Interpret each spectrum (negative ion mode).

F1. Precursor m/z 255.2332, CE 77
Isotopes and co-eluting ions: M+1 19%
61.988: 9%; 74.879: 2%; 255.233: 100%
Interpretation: Ion formula C16H31O2-; adduct and structure open. This scan alone may not settle the call. Retention 6.2 min.

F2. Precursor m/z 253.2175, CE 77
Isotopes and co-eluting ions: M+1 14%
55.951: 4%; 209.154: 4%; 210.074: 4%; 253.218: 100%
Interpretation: Likely formula C16H30O2 ([M-H]-, ion C16H29O2-). Retention 6.1 min.

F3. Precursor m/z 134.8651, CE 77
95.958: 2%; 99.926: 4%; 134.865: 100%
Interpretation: Likely inorganic or metal-containing ion. This scan alone may not settle the call. The spectrum may be mixed. Retention 6.2 min.

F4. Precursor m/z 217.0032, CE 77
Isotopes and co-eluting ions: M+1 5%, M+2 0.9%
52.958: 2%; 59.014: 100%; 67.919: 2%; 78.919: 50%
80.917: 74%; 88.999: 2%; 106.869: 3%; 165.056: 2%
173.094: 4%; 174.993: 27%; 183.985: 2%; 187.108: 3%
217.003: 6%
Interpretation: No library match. No formula scored well. Mass differences fit C2H2O to 174.993. Retention 6.2 min.

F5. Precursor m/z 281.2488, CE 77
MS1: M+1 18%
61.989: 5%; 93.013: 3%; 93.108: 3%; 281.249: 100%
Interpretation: Ion formula C18H33O2-; adduct and structure open. Retention 6.2 min.

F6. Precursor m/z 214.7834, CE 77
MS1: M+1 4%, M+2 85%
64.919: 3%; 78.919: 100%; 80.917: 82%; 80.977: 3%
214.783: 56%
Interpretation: Likely inorganic or metal-containing ion. This scan alone may not settle the call. Retention 6.1 min.

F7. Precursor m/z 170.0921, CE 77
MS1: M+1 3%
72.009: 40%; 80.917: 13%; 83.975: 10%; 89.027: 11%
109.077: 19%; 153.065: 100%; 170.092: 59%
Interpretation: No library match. No formula scored well. Mass differences fit NH3 to 153.065. Retention 6.2 min.

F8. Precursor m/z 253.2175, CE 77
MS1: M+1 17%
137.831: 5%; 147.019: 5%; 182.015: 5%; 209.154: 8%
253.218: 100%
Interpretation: Likely formula C16H30O2 ([M-H]-, ion C16H29O2-). Retention 6.2 min.

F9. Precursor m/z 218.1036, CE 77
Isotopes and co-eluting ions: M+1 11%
59.014: 17% C2H3O2- acetate or sugar cross-ring ion; 60.017: 8%; 71.014: 8% C3H3O2-; 71.051: 26% C4H7O- from *C(C)(C)CO
78.919: 31%; 80.917: 58%; 88.041: 100% C3H6NO2-; 146.083: 68% C6H12NO3- from *NC(=O)C(O)C(C)(C)CO
218.103: 12% precursor
Interpretation: Likely pantothenic acid, CC(C)(CO)C(O)C(=O)NCCC(=O)O (C9H17NO5, [M-H]-). Class: Organooxygen compounds. Retention 6.2 min.
Possible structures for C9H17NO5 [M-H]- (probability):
  pantothenic acid, CC(C)(CO)C(O)C(=O)NCCC(=O)O 0.75
  CC(C)(CO)C(O)C(=O)OCCC(N)=O 0.06
  none of these 0.19

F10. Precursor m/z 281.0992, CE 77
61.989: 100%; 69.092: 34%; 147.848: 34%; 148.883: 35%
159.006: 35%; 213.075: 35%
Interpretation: Ion formula probably C9H17N2O8-. This scan alone may not settle the call. The spectrum may be mixed. Retention 6.2 min.

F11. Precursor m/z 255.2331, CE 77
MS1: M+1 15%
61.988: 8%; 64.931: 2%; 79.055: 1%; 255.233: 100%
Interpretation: Ion formula probably C16H31O2-. Retention 6.3 min.

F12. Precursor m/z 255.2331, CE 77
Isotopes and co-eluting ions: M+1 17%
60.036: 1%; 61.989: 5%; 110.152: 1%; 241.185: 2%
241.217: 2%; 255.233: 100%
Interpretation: Ion formula probably C16H31O2-. Retention 6.1 min.

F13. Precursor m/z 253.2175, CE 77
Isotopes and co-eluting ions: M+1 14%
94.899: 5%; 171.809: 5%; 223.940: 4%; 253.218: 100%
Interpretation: Ion formula probably C16H29O2-. Retention 6.3 min.

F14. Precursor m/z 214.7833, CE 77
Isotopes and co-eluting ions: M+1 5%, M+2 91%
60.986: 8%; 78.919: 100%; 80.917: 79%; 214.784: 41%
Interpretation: Likely inorganic or metal-containing ion. This scan alone may not settle the call. Retention 6.2 min.

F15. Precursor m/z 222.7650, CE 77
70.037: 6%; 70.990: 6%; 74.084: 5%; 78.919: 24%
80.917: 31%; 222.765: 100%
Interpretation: Likely inorganic or metal-containing ion. This scan alone may not settle the call. Retention 6.2 min.

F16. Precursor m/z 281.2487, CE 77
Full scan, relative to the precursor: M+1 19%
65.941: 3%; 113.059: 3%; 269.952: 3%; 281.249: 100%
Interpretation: Ion formula C18H33O2-; adduct and structure open. Retention 6.1 min.

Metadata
Organism: Escherichia coli
MS platform: Thermo Orbitrap Exploris 240
Run details: time: 0 h; dose: 4x MIC; strain: clinical isolate; material: bacterial cell pellet
Dataset: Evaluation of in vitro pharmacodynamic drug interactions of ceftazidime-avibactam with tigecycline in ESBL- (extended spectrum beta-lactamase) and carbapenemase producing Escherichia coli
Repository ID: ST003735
